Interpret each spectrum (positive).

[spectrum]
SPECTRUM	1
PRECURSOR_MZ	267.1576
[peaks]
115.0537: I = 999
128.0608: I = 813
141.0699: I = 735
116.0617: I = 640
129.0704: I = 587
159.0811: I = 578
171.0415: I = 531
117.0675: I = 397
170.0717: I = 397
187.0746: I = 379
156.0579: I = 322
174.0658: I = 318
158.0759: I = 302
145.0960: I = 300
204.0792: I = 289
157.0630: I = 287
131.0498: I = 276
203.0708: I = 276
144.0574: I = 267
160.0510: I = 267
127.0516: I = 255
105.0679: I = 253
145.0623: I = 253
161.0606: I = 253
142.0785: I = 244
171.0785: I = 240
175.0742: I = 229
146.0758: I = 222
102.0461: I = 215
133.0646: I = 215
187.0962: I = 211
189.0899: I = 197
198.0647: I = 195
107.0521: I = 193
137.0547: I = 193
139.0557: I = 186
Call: Best ion formula, uncertain: C15H23O4+. A better scan would help confirm this. Much of the strong signal is not assigned to this ion. Retention 3.0 min.

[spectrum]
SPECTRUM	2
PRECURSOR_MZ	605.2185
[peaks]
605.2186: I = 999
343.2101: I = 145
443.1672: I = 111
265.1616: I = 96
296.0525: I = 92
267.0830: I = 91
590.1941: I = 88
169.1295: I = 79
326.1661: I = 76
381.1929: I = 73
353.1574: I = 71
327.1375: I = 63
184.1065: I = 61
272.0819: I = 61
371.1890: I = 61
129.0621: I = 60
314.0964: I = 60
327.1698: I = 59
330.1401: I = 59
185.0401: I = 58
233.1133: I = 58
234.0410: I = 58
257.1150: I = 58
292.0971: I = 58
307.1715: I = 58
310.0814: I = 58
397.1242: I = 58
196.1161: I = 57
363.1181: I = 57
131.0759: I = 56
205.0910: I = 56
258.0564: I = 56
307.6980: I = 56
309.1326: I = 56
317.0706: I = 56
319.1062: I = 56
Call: Mass differences fit C6H10O5 to 443.1672. Fragments: 381.1929 C20H29O7+, 267.0830 C11H16NaO6+. Best ion formula, uncertain: C28H38NaO13+. Retention 2.9 min.

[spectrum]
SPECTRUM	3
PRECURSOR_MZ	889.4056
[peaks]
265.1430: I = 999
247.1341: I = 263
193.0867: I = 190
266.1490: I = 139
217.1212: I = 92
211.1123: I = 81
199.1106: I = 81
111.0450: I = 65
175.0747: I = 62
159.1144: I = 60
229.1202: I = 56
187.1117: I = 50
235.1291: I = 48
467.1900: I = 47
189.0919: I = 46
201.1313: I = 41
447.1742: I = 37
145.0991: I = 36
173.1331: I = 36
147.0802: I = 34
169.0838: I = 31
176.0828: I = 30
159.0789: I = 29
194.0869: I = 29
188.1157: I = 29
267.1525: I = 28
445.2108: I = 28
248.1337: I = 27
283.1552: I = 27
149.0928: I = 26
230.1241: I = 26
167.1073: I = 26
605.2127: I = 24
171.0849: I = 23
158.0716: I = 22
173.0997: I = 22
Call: Likely dihydrophaseic acid 4-O-glucoside, CC(C=CC1(O)C2(C)COC1(C)CC(OC1OC(CO)C(O)C(O)C1O)C2)=CC(=O)O or a close isomer (C21H32O10, [2M+H]+). Another ion of the same compound would help confirm this. Retention 2.9 min.

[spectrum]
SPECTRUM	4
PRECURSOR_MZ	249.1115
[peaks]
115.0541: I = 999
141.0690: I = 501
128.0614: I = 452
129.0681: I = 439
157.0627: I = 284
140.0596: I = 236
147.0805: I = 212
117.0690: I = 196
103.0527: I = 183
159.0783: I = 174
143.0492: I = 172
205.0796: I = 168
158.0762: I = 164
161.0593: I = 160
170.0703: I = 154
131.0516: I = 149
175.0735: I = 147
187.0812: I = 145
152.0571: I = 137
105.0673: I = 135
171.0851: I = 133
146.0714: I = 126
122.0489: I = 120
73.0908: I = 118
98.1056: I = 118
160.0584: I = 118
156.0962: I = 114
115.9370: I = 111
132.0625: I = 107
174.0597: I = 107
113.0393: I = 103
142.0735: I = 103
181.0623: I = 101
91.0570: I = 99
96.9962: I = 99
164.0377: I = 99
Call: Mass differences fit C5H8O4 to 117.0690, C6H10O4 to 103.0527. Peaks explained: 141.0690 C11H9+, 115.0541 C9H7+. Composition C14H17O4+; not identified further. Much of the strong signal is not assigned to this ion. Retention 2.9 min.

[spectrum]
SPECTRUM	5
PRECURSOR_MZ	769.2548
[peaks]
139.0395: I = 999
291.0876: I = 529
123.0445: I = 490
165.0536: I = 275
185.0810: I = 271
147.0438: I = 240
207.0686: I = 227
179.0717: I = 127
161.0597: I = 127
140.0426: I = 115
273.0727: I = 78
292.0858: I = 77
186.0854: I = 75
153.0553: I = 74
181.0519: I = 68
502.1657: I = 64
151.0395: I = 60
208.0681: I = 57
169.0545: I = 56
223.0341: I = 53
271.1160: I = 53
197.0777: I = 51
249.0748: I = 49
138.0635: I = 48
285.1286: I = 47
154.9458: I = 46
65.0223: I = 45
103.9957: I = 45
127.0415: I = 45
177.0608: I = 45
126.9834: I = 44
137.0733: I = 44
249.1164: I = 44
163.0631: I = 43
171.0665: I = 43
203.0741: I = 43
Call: Fragments: 291.0876 C15H15O6+, 139.0395 C7H7O3+. Best ion formula, uncertain: C35H45O19+. Retention 2.6 min.

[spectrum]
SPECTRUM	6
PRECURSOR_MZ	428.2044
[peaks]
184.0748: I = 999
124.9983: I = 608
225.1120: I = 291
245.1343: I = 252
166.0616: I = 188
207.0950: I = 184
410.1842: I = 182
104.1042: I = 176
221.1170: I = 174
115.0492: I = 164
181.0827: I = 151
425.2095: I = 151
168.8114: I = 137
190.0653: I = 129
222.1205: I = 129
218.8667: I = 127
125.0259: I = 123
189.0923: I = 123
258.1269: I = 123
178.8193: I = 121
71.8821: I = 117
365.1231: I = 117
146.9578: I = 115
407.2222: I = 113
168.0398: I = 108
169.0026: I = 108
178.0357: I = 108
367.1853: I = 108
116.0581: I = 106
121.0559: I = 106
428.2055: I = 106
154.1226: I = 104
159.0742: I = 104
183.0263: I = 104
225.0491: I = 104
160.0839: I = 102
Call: By mass alone: 168.0398 C6H6N3O3+, 115.0492 C4H7N2O2+. Formula: undetermined. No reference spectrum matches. Retention 3.0 min.

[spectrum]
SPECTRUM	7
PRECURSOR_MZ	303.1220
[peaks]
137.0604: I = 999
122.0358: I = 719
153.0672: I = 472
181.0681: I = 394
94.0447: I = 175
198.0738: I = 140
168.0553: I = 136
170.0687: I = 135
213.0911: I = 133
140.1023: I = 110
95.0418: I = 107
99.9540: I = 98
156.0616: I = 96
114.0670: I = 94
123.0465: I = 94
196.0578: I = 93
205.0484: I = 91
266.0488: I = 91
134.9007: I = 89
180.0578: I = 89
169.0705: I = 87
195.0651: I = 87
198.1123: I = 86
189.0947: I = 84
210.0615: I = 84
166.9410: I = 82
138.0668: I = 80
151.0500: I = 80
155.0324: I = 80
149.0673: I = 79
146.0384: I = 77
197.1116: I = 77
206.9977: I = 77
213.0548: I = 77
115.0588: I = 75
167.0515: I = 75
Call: Main product ions: 213.0911 C14H13O2+, 213.0548 C13H9O3+, 205.0484 C11H9O4+, 195.0651 C10H11O4+, 137.0604 C8H9O2+. Likely formula C17H18O5 ([M+H]+, ion C17H19O5+). Retention 2.6 min.
Possible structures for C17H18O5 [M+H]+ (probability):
  COc1ccc(CCC(=O)c2c(O)cc(C)cc2O)cc1O: 19%
  1,3-bis(4-hydroxy-3-methoxyphenyl)propan-2-one, COc1cc(CC(=O)Cc2ccc(O)c(OC)c2)ccc1O: 6%
  Griffithane D, COC1=CC(=O)C(CCCc2ccc(O)c(OC)c2)=CC1=O: 4%
  not listed: 71%

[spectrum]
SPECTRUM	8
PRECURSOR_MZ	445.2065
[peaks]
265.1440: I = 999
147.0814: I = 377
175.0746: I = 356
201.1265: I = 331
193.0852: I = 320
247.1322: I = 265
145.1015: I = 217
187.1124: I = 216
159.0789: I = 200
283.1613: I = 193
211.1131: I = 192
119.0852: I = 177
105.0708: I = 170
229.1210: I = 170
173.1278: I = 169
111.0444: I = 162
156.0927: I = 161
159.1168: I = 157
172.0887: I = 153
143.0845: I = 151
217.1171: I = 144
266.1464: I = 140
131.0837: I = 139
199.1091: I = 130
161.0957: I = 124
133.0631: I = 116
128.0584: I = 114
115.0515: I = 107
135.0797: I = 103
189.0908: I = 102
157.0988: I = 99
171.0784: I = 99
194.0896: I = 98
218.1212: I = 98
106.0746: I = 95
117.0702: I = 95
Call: Mass differences fit C6H12O6 to 265.1440. Peaks explained: 265.1440 C15H21O4+, 247.1322 C15H19O3+, 201.1265 C14H17O+, 193.0852 C11H13O3+, 175.0746 C11H11O2+, 145.1015 C11H13+. Likely dihydrophaseic acid 4-O-glucoside, CC(C=CC1(O)C2(C)COC1(C)CC(OC1OC(CO)C(O)C(O)C1O)C2)=CC(=O)O or a close isomer (C21H32O10, [M+H]+). Likely class: Prenol lipids. Retention 2.8 min.
Possible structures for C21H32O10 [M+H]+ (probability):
  dihydrophaseic acid 4-O-glucoside, CC(C=CC1(O)C2(C)COC1(C)CC(OC1OC(CO)C(O)C(O)C1O)C2)=CC(=O)O: 82%
  not listed: 18%

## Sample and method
Organism listed for the study: Homo sapiens
Mass spectrometer: maXis
Preparation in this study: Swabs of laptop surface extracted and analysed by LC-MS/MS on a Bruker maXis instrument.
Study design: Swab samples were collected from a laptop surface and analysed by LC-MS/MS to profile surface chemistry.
Sample metadata: setting: laptop surface; material: laptop surface swab
Study: laptop v3
Tags: Laptop
Accession: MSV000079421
